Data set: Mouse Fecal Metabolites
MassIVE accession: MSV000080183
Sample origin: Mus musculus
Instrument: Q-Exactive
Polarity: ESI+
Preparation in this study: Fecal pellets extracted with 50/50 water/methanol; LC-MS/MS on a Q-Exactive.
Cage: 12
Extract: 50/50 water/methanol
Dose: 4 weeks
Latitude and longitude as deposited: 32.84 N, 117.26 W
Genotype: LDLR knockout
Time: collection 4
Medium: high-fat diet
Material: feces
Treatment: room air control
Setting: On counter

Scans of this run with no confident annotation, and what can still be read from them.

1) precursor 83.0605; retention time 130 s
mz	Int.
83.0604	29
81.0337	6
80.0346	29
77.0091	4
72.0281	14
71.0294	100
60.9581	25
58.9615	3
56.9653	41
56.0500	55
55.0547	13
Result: The ion is C4H7N2+. This scan alone may not settle the call. Some main peaks are unassigned, so the spectrum may be mixed.

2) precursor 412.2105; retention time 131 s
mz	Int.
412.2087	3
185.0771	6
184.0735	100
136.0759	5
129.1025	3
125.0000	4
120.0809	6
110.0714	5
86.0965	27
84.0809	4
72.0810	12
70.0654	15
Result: Low-mass fragments fit 120.0809 C8H10N+, 86.0965 C5H12N+, 72.0810 C4H10N+, 70.0654 C4H8N+. No formula scored well. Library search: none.

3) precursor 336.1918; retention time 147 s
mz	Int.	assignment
272.1710	6
223.1078	11	C11H15N2O3+
205.0976	8	C11H13N2O2+
178.1059	7
177.1023	51	C10H13N2O+
175.1196	5
171.1129	10	C8H15N2O2+
166.0862	17	C9H12NO2+
143.1180	6	C7H15N2O+
139.1118	4
136.0759	12	C8H10NO+
132.1021	9	C6H14NO2+
129.1023	5	C6H13N2O+
124.0758	4
121.0843	7
120.0809	78	C8H10N+
110.0714	6	C5H8N3+
87.0997	6
86.0965	100	C5H12N+
84.0809	13	C5H10N+
84.0445	3
72.0810	11	C4H10N+
70.0654	20	C4H8N+
69.0702	5	C5H9+
Result: Tentatively Leu-Gly-Phe, CC(C)CC(N)C(=O)NCC(=O)NC(Cc1ccccc1)C(=O)O or a related isomer (C17H25N3O4, [M+H]+).
Chance of each structure for C17H25N3O4 [M+H]+: Leu-Gly-Phe, CC(C)CC(N)C(=O)NCC(=O)NC(Cc1ccccc1)C(=O)O (0.15); Ile-Gly-Phe, CCC(C)C(N)C(=O)NCC(=O)NC(Cc1ccccc1)C(=O)O (0.06); Gly-Leu-Phe, CC(C)CC(NC(=O)CN)C(=O)NC(Cc1ccccc1)C(=O)O (0.05); not listed (0.74)

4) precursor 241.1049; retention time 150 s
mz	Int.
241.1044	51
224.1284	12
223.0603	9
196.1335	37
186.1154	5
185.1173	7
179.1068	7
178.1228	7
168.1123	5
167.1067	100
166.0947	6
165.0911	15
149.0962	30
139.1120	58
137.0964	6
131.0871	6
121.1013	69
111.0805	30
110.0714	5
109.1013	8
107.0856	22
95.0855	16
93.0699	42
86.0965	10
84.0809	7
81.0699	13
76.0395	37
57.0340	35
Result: Low-mass fragments fit 109.1013 C8H13+, 95.0855 C7H11+, 86.0965 C5H12N+, 84.0809 C5H10N+, 81.0699 C6H9+, 76.0395 C2H6NO2+, 57.0340 C3H5O+. No formula scored well. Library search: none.

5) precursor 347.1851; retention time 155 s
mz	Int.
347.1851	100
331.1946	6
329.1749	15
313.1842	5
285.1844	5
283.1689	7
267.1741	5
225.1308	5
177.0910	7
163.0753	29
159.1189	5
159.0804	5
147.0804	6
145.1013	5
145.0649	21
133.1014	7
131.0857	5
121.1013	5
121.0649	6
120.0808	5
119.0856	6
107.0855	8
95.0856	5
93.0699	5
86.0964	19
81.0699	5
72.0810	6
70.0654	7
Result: Mass differences fit H2O to 329.1749, CH2O2 + H2O to 283.1689. Low-mass fragments fit 145.1013 C11H13+, 133.1014 C10H13+, 131.0857 C10H11+, 120.0808 C8H10N+, 119.0856 C9H11+, 107.0855 C8H11+, 95.0856 C7H11+, 93.0699 C7H9+, 86.0964 C5H12N+, 81.0699 C6H9+, 72.0810 C4H10N+, 70.0654 C4H8N+. Often a marker: 120.0808 (phenylalanine immonium), 86.0964 (leucine or isoleucine immonium), 70.0654 (proline immonium); isomers are possible. Candidate ion formulas, none certain: C21H23N4O+ 0.08. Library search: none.

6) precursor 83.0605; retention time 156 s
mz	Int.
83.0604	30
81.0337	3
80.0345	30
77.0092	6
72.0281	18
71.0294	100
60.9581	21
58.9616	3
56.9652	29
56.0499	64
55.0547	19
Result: The ion is C4H7N2+. This scan alone may not settle the call. Some main peaks are unassigned, so the spectrum may be mixed.

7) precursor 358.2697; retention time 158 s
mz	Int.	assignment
245.1860	3
227.1753	13	C12H23N2O2+
200.1842	6
199.1807	35	C11H23N2O+
137.0599	19	C8H9O2+
126.0221	5
120.0809	5	C8H10N+
110.0713	4
87.0997	5
86.0965	100	C5H12N+
72.0810	7	C4H10N+
70.0654	9	C4H8N+
Result: Likely formula C18H35N3O4 ([M+H]+, ion C18H36N3O4+).
Chance of each structure for C18H35N3O4 [M+H]+: Leu-leu-leu, CC(C)CC(N)C(=O)NC(CC(C)C)C(=O)NC(CC(C)C)C(=O)O (0.15); Ile-Ile-Ile, CCC(C)C(N)C(=O)NC(C(=O)NC(C(=O)O)C(C)CC)C(C)CC (0.04); not listed (0.81)

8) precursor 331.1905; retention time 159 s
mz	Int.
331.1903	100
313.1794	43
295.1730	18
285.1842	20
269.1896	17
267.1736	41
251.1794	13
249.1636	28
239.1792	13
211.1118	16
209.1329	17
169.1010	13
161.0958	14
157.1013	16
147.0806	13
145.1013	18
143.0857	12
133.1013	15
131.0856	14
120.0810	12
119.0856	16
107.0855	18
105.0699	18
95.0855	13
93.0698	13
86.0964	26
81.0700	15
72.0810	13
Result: Mass differences fit H2O to 313.1794, CH2O2 to 285.1842, CH2O2 + H2O to 267.1736. Low-mass fragments fit 169.1010 C13H13+, 157.1013 C12H13+, 145.1013 C11H13+, 143.0857 C11H11+, 133.1013 C10H13+, 131.0856 C10H11+, 120.0810 C8H10N+, 119.0856 C9H11+, 107.0855 C8H11+, 105.0699 C8H9+, 95.0855 C7H11+, 93.0698 C7H9+, 86.0964 C5H12N+, 81.0700 C6H9+, 72.0810 C4H10N+. Often a marker: 120.0810 (phenylalanine immonium), 86.0964 (leucine or isoleucine immonium); isomers are possible. No formula scored well. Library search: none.

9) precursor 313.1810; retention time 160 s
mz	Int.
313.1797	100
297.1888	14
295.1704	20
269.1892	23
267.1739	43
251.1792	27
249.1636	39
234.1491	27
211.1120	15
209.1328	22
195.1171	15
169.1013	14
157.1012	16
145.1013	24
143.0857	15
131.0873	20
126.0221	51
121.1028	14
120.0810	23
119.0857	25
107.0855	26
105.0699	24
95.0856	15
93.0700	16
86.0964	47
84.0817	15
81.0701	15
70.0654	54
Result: Mass differences fit H2O to 295.1704, CH2O2 + H2O to 249.1636. Low-mass fragments fit 169.1013 C13H13+, 157.1012 C12H13+, 145.1013 C11H13+, 143.0857 C11H11+, 120.0810 C8H10N+, 119.0857 C9H11+, 107.0855 C8H11+, 105.0699 C8H9+, 95.0856 C7H11+, 93.0700 C7H9+, 86.0964 C5H12N+, 84.0817 C5H10N+, 81.0701 C6H9+, 70.0654 C4H8N+. Often a marker: 120.0810 (phenylalanine immonium), 86.0964 (leucine or isoleucine immonium), 84.0817 (lysine or pipecolate immonium); isomers are possible. No formula scored well. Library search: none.

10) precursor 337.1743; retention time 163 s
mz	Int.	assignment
183.0847	10
182.0813	88	C9H12NO3+
165.0740	11
164.0705	100	C9H10NO2+
136.0758	9	C8H10NO+
124.0758	10	C7H10NO+
86.0964	4	C5H12N+
Result: Likely formula C17H24N2O5 ([M+H]+, ion C17H25N2O5+). This scan alone may not settle the call.

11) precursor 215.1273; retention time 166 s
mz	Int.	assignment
215.1310	27
201.1183	16
197.1204	7
179.1068	18	C11H15O2+
169.1246	7
161.0960	18	C11H13O+
152.1153	6
151.1118	59	C10H15O+
143.0874	5
134.1064	11
133.1013	100	C10H13+
123.1172	6	C9H15+
119.0869	5
116.0721	7
110.1059	5
109.1012	37	C8H13+
107.0855	18	C8H11+
105.0699	11	C8H9+
93.0699	11	C7H9+
91.0542	18	C7H7+
85.0657	5	C5H9O+
83.0500	5	C5H7O+
81.0700	11	C6H9+
72.0817	5
70.0660	10
69.0703	6	C5H9+
67.0545	13	C5H7+
56.9656	5
Result: Tentatively the lipid FA 11:2;O2 (C11H18O4, [M+H]+).

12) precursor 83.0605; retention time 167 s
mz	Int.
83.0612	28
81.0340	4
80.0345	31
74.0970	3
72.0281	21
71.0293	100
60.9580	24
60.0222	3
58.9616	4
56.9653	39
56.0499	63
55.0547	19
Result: The ion is C4H7N2+. This scan alone may not settle the call. Some main peaks are unassigned, so the spectrum may be mixed.

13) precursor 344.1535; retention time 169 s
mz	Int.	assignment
344.1526	38	C16H26NO5S+ (precursor)
302.1406	7	C14H24NO4S+
220.1414	12
219.1378	68	C14H19O2+
194.1624	16
193.1589	100	C13H21O+
191.1430	17	C13H19O+
178.1310	7
177.1274	46	C12H17O+
173.1295	6
171.1491	6
158.1539	20	C9H20NO+
140.1432	6	C9H18N+
137.0963	6	C9H13O+
135.0804	16	C9H11O+
127.1120	8	C8H15O+
126.0220	8	C2H8NO3S+
123.0805	8	C8H11O+
121.1013	6
120.0810	6	C8H10N+
109.1012	13	C8H13+
107.0856	8	C8H11+
95.0855	9	C7H11+
93.0698	7	C7H9+
86.0964	28	C5H12N+
81.0699	9	C6H9+
72.0810	19	C4H10N+
70.0654	15	C4H8N+
Result: Likely formula C16H25NO5S ([M+H]+, ion C16H26NO5S+).

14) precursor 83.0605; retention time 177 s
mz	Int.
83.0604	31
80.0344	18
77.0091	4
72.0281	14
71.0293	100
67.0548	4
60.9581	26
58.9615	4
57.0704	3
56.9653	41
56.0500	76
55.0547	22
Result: The ion is C4H7N2+. This scan alone may not settle the call. Some main peaks are unassigned, so the spectrum may be mixed.

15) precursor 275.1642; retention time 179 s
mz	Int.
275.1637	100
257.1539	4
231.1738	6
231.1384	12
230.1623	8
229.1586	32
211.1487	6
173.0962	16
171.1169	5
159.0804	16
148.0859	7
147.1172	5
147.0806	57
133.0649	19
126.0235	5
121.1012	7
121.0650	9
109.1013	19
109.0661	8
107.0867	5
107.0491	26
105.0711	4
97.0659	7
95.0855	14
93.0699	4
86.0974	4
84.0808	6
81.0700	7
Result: Mass differences fit CH2O2 to 229.1586, CH2O2 + H2O to 211.1487. Low-mass fragments fit 171.1169 C13H15+, 147.1172 C11H15+, 109.1013 C8H13+, 107.0867 C8H11+, 105.0711 C8H9+, 97.0659 C6H9O+, 95.0855 C7H11+, 93.0699 C7H9+, 86.0974 C5H12N+, 84.0808 C5H10N+, 81.0700 C6H9+. No formula scored well. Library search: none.

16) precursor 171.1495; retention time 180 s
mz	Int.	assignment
171.1491	100	C9H19N2O+ (precursor)
153.1292	5
150.0143	27
148.9773	15
135.1172	9
132.0053	6
130.9679	6
130.0879	6
122.0207	15
111.0816	6	C7H11O+
111.0452	5
109.1012	22	C8H13+
107.0866	8	C8H11+
97.0656	5	C6H9O+
95.0857	9	C7H11+
93.0698	8	C7H9+
89.0709	95	C3H9N2O+
86.0973	5	C5H12N+
84.0809	9	C5H10N+
83.0855	19	C6H11+
81.0706	7	C6H9+
79.0550	5	C6H7+
72.0447	54	C3H6NO+
69.0707	6	C5H9+
67.0545	16	C5H7+
57.0342	5	C3H5O+
55.0547	9	C4H7+
Result: Tentatively 3-Cyclohexyl-1,1-dimethylurea, CN(C)C(=O)NC1CCCCC1 (C9H18N2O, [M+H]+).
Chance of each structure for C9H18N2O [M+H]+: 3-Cyclohexyl-1,1-dimethylurea, CN(C)C(=O)NC1CCCCC1 (0.60); not listed (0.40)

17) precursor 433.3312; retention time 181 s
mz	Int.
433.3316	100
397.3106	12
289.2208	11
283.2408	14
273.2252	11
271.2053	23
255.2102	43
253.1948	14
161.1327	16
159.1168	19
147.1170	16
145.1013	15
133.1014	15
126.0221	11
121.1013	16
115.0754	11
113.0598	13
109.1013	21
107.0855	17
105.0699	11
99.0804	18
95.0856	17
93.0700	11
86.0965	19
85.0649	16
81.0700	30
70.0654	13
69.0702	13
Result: Mass differences fit 2 H2O to 397.3106. Low-mass fragments fit 161.1327 C12H17+, 159.1168 C12H15+, 147.1170 C11H15+, 145.1013 C11H13+, 133.1014 C10H13+, 109.1013 C8H13+, 107.0855 C8H11+, 105.0699 C8H9+, 95.0856 C7H11+, 93.0700 C7H9+, 86.0965 C5H12N+, 81.0700 C6H9+, 70.0654 C4H8N+, 69.0702 C5H9+. Often a marker: 86.0965 (leucine or isoleucine immonium), 70.0654 (proline immonium); isomers are possible. No formula scored well. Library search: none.

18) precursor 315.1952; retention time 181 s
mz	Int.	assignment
315.1946	77	C20H27O3+ (precursor)
299.1992	44
299.1379	23
297.1847	37	C20H25O2+
271.2094	18
271.1436	31
269.1895	45	C19H25O+
253.1947	33	C19H25+
251.1796	38	C19H23+
227.1431	18	C16H19O+
215.1794	50	C16H23+
211.1483	20	C16H19+
197.1327	20	C15H17+
194.0814	75
166.0862	95
159.1167	35	C12H15+
149.0980	18
148.0757	100
147.1168	23	C11H15+
147.0806	21	C10H11O+
145.1012	30	C11H13+
133.1013	32	C10H13+
121.1013	21
119.0856	18	C9H11+
109.1013	18	C8H13+
107.0855	28	C8H11+
95.0855	23	C7H11+
81.0700	23	C6H9+
Result: The ion is C20H27O3+.
Chance of each structure for C20H26O3 [M+H]+: Momilactone A, C=CC1(C)CCC2C(=CC3OC(=O)C4(C)C(=O)CCC2(C)C34)C1 (0.11); not listed (0.89)

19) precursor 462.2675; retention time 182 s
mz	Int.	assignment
462.2677	52	C26H40NO4S+ (precursor)
338.2556	16
337.2520	54	C24H33O+
320.2451	9
319.2416	32	C24H31+
241.1947	10	C18H25+
227.1786	13	C17H23+
227.1432	23	C16H19O+
213.1639	19	C16H21+
211.1481	10	C16H19+
209.1326	26	C16H17+
208.0639	25	C7H14NO4S+
199.1484	28	C15H19+
185.1327	13	C14H17+
161.1325	13	C12H17+
159.1169	23	C12H15+
157.1012	11	C12H13+
147.1169	11	C11H15+
145.1013	13	C11H13+
133.1013	11	C10H13+
131.0857	10	C10H11+
126.0221	100	C2H8NO3S+
119.0856	10	C9H11+
107.0856	14	C8H11+
105.0699	10	C8H9+
95.0856	10	C7H11+
86.0965	10	C5H12N+
81.0700	14	C6H9+
Result: Best ion formula, uncertain: C26H40NO4S+.
